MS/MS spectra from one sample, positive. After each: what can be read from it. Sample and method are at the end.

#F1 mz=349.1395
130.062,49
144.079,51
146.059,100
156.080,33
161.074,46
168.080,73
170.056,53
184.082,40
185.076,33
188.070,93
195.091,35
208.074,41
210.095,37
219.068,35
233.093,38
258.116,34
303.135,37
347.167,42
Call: Precursor loses CH2O2 to 303.135, C8H13NO5 to 146.059. Fragments: 208.074 C14H10NO+, 188.070 C11H10NO2+, 184.082 C5H14NO6+, 168.080 C12H10N+, 146.059 C9H8NO+, 144.079 C10H10N+. Ion formula probably C17H21N2O6+. Estimated probability 0.83. Retention time: 3.9 min.

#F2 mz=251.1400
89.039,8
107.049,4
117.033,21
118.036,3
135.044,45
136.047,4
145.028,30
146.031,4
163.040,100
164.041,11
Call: [M+H]+ of C13H18N2O3, probably Caffeoyl putrescin, NCCCCNC(=O)C=Cc1ccc(O)c(O)c1. Class: Cinnamic acids and derivatives. Estimated probability 0.88. Retention time: 3.9 min.
Ranked candidates for C13H18N2O3 [M+H]+: Caffeoyl putrescin, NCCCCNC(=O)C=Cc1ccc(O)c(O)c1: 88%; other: 12%

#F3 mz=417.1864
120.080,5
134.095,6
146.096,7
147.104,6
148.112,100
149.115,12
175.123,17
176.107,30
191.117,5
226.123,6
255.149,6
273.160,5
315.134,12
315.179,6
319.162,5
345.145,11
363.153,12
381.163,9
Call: Precursor loses 3 H2O to 363.153. By mass alone: 148.112 C10H14N+. Candidate ion formulas, none certain: C18H29N2O9+, score 0.13. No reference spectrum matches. Retention time: 3.9 min.

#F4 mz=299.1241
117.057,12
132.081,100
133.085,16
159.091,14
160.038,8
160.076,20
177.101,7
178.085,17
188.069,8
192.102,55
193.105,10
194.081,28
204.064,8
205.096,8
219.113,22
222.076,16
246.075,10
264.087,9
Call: By mass alone: 132.081 C9H10N+. Candidate ion formulas, none certain: C13H19N2O6+, score 0.39. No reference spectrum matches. Retention time: 3.9 min.

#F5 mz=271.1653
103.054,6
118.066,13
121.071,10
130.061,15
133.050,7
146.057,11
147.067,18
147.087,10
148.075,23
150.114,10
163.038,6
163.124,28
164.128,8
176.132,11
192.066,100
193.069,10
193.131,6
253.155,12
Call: Precursor loses H2O to 253.155. By mass alone: 103.054 C8H7+. No formula scored well. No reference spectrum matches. Retention time: 3.9 min.

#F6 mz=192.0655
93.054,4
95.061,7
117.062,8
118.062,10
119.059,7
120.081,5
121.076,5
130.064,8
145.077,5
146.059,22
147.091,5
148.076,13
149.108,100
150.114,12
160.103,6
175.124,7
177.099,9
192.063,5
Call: Precursor loses CO2 to 148.076, CH2O2 to 146.059. C10H10NO3+; most likely C10H9NO3 as [M+H]+. No structure assigned. Much of the strong signal is not assigned to this ion. Retention time: 4.0 min.

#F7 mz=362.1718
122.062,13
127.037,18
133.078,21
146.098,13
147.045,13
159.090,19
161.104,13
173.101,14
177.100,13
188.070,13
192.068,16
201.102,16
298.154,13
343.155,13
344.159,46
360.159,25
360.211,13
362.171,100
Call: Precursor loses H2O to 344.159, CH2O2 + H2O to 298.154. No formula scored well. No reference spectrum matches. Retention time: 4.0 min.

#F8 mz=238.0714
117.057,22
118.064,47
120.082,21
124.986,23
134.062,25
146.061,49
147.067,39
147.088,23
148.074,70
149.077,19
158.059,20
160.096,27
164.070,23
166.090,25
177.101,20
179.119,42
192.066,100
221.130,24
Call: Precursor loses CH2O2 to 192.066, C2H2O3 to 164.070. C11H12NO5+; most likely C11H11NO5 as [M+H]+. No structure assigned. Much of the strong signal is not assigned to this ion. Retention time: 4.0 min.

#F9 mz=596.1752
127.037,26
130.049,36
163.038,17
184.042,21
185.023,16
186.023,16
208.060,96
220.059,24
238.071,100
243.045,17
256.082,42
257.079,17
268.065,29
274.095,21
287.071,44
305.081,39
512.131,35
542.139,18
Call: Precursor loses 3 H2O to 542.139. No formula scored well. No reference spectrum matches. Retention time: 4.0 min.

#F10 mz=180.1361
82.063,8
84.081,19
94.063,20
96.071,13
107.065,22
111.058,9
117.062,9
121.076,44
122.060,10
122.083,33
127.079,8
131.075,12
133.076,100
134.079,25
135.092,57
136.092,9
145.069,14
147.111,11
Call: By mass alone: 84.081 C5H10N+. Commonly read as 84.081 (lysine or pipecolate immonium), though other structures fit. No formula scored well. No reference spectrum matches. Retention time: 4.0 min.

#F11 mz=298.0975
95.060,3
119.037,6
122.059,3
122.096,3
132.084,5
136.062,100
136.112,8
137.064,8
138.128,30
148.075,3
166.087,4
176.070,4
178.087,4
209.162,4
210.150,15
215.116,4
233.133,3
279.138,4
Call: Fragment formulas: 166.087 C9H12NO2+, 138.128 C9H16N+, 136.112 C9H14N+, 136.062 C5H6N5+. C11H16N5O3S+; most likely C11H15N5O3S as [M+H]+. No structure assigned. Estimated probability 0.88. Retention time: 4.1 min.
Ranked candidates for C11H15N5O3S [M+H]+: 5'-methylthioadenosine, CSCC1OC(n2cnc3c(N)ncnc32)C(O)C1O: 10%; CC1(n2cnc3c(N)ncnc32)OC(CO)C(O)C1S: 5%; CSC1C(O)C(CO)OC1n1cnc2c(N)ncnc21: 4%; other: 81%

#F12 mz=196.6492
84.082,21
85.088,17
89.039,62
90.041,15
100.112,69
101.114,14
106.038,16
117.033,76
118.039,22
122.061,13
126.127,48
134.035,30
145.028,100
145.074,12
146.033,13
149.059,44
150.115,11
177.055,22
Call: No formula scored well. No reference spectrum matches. Retention time: 4.1 min.

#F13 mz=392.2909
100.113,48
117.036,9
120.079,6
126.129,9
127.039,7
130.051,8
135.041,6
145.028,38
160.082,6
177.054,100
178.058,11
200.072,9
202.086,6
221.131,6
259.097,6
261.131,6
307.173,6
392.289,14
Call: C22H38N3O3+; most likely C22H37N3O3 as [M+H]+. No structure assigned. This scan alone may not settle the call. Estimated probability 0.91. Retention time: 4.1 min.
Ranked candidates for C22H37N3O3 [M+H]+: COc1cc(C=CC(=O)N(CCCCN(C)C)CCCCN(C)C)ccc1O (in silico): 19%; other: 81%

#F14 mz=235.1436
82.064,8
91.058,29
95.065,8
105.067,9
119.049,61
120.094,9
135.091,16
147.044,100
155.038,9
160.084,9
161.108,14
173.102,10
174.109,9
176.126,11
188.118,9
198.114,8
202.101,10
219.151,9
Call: Tentatively Coumaroyl putrescin, NCCCCNC(=O)C=Cc1ccc(O)cc1 (C13H18N2O2, [M+H]+). This scan alone may not settle the call. Estimated probability 0.52. Retention time: 4.1 min.
Ranked candidates for C13H18N2O2 [M+H]+: Coumaroyl putrescin, NCCCCNC(=O)C=Cc1ccc(O)cc1: 52%; other: 48%

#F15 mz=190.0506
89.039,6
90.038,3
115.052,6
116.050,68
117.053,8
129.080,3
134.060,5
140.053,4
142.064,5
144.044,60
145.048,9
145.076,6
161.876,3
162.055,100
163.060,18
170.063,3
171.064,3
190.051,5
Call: Precursor loses CO to 162.055, C2H2O3 to 116.050. [M+H]+ of C10H7NO3, probably Kynurenic acid, O=C(O)c1cc(=O)c2ccccc2[nH]1. Class: Quinolines and derivatives. Estimated probability 0.76. Retention time: 4.2 min.
Ranked candidates for C10H7NO3 [M+H]+: Kynurenic acid, O=C(O)c1cc(=O)c2ccccc2[nH]1: 76%; 8-hydroxy-2-quinolinecarboxylic acid, O=C(O)c1ccc2cccc(O)c2n1: 5%; other: 19%

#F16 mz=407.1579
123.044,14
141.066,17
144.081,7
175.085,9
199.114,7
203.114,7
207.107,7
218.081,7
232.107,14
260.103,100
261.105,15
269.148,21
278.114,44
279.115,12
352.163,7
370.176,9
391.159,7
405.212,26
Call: Precursor loses C5H7NO3 to 278.114. By mass alone: 144.081 C10H10N+. No formula scored well. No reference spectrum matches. Retention time: 4.2 min.

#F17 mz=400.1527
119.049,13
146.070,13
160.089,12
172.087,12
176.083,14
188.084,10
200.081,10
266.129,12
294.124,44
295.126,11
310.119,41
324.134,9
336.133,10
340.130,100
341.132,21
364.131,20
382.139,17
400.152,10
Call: Precursor loses 2 H2O to 364.131, C2H4O2 to 340.130. Main product ions: 340.130 C18H18N3O4+, 310.119 C17H16N3O3+, 294.124 C17H16N3O2+. C20H22N3O6+; most likely C20H21N3O6 as [M+H]+. No structure assigned. Estimated probability 0.85. Retention time: 4.2 min.

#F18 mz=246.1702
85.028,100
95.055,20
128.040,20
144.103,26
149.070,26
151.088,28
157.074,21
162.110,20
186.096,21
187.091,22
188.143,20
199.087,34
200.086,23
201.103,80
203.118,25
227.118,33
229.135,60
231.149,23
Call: Ion formula probably C12H24NO4+. Much of the strong signal is not assigned to this ion. Retention time: 4.2 min.

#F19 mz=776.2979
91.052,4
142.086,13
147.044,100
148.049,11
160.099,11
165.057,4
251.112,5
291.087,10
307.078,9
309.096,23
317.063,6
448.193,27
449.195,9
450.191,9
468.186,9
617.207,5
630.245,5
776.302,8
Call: C34H50NO19+; most likely C34H49NO19 as [M+H]+. No structure assigned. Estimated probability 0.80. Retention time: 4.2 min.

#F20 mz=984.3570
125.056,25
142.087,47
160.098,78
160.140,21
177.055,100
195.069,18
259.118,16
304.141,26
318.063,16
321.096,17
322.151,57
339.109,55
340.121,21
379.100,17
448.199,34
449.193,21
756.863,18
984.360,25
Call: By mass alone: 142.087 C7H12NO2+. No formula scored well. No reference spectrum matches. Retention time: 4.3 min.

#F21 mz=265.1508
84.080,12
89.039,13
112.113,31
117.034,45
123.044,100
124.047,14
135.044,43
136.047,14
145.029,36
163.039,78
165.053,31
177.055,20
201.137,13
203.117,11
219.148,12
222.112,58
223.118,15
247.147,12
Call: By mass alone: 112.113 C7H14N+, 84.080 C5H10N+. No formula scored well. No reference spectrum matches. Retention time: 4.3 min.

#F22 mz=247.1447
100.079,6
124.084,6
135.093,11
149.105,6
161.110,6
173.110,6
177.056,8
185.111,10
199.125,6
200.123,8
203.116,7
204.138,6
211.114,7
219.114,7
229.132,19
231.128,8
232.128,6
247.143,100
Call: Precursor loses C2H4 to 219.114, HNCO to 204.138. Fragments: 229.132 C14H17N2O+, 219.114 C12H15N2O2+, 204.138 C13H18NO+. Ion formula probably C14H19N2O2+. Retention time: 4.3 min.

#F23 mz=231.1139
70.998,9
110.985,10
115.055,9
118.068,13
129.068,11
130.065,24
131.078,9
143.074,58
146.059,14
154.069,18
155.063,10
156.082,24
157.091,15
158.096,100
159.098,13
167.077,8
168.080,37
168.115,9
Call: Precursor loses C2H5NO2 to 156.082. Fragments: 168.080 C12H10N+, 158.096 C11H12N+, 156.082 C11H10N+, 130.065 C9H8N+. [M+H]+ of C13H14N2O2, probably Tetrahydroharman-3-carboxylic acid, CC1NC(C(=O)O)Cc2c1[nH]c1ccccc21. Estimated probability 0.82. Retention time: 4.3 min.
Ranked candidates for C13H14N2O2 [M+H]+: Tetrahydroharman-3-carboxylic acid, CC1NC(C(=O)O)Cc2c1[nH]c1ccccc21: 82%; other: 18%

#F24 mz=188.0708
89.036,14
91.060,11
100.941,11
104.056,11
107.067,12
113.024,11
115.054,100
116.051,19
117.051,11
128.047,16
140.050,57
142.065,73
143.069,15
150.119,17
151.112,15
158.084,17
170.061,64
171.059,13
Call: Precursor loses CH2O2 to 142.065. The ion is C11H10NO2+. Retention time: 4.3 min.

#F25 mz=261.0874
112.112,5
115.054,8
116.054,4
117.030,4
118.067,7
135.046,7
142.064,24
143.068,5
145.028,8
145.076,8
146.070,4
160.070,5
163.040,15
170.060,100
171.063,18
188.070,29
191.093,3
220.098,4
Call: Tentatively O=C(O)C1Cc2c([nH]c3ccccc23)C(C(=O)O)N1 (C13H12N2O4, [M+H]+). Estimated probability 0.56. Retention time: 4.4 min.
Ranked candidates for C13H12N2O4 [M+H]+: O=C(O)C1Cc2c([nH]c3ccccc23)C(C(=O)O)N1: 56%; other: 44%

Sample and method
Organism: Solanum tuberosum
Acquired on: maXis Impact
Preparation in this study: Potato samples processed by six cooking methods, extracted, 5 ul injected on C18 reversed-phase UHPLC, Bruker maXis Impact, positive-mode LC-MS/MS.
Material: potato tuber
Strain: All Blue
Treatment: Fries
Flesh color: Purple
Method: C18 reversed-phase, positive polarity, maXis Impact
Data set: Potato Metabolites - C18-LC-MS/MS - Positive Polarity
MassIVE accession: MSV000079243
